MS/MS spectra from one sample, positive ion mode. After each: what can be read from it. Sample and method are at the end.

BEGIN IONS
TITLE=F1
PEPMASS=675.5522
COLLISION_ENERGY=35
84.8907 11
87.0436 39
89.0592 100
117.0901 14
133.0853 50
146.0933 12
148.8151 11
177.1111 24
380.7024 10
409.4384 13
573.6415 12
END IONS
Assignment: Formula: undetermined. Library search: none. It comes off at 7.3 min.

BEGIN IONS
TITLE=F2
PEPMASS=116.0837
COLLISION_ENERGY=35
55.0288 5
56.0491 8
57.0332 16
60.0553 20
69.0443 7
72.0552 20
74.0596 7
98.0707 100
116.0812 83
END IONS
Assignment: Likely formula C4H9N3O ([M+H]+, ion C4H10N3O+). (p = 0.88). It comes off at 7.4 min.

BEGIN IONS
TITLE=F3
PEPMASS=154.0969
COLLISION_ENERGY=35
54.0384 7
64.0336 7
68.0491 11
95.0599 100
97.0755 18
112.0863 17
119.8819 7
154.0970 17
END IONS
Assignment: Losses from the precursor: C2H2O to 112.0863. Fragments: 97.0755 C5H9N2+, 95.0599 C5H7N2+. Likely formula C7H11N3O ([M+H]+, ion C7H12N3O+). (p = 0.81). It comes off at 7.4 min.

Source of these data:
Organism: Homo sapiens
Mass spectrometer: Obitrap ID-X Tribrid
Method: HILIC, positive ESI, metabolomics
Material: tibial bone
Clinical group: deceased body donor
Decomposition stage: Fresh
Time: 2-10 days (fresh, pre-placement)
Project: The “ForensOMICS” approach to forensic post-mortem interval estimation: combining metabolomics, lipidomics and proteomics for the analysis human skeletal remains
